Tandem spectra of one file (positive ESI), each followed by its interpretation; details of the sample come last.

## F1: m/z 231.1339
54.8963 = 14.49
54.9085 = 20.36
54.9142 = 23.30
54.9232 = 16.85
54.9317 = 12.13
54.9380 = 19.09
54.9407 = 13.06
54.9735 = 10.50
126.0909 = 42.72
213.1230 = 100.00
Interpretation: C10H19N2O4+; most likely C10H18N2O4 as [M+H]+. No structure assigned. Much of the strong signal is not assigned to this ion. It comes off at 2.2 min.

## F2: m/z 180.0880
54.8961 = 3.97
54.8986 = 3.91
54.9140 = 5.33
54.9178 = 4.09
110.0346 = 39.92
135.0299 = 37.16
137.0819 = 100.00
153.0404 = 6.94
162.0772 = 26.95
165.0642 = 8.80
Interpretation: [M+H]+ of C7H9N5O; best candidate, uncertain: CN(C)c1nc2nc[nH]c2c(=O)[nH]1. (p = 0.60). It comes off at 2.8 min.
Peak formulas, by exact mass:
162.0772 = C7H8N5+ (H2O lost)
137.0819 = C6H9N4+ (HNCO lost)
135.0299 = C5H3N4O+ (C2H7N lost)
110.0346 = C4H4N3O+ (C3H6N2 lost)
Possible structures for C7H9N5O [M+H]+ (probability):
CN(C)c1nc2nc[nH]c2c(=O)[nH]1: 60%
6-(dimethylamino)-3,7-dihydropurin-2-one, CN(C)c1nc(=O)[nH]c2nc[nH]c12: 4%
not listed: 36%

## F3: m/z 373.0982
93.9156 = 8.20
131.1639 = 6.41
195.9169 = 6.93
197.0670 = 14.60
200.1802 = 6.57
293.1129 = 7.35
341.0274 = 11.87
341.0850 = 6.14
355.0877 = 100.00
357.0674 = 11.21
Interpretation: Neutral losses: H2O to 355.0877, C6H8O6 to 197.0670. Tentative formulas, best first: C13H17N4O9+, score 0.26. It comes off at 3.0 min.

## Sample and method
Species: Homo sapiens
Instrument: LTQ Orbitrap
Run details: time: 0 min; material: urine; method: positive ionization, DDA, LTQ Orbitrap; treatment: blueberry (Vaccinium corymbosum) supplement
Project: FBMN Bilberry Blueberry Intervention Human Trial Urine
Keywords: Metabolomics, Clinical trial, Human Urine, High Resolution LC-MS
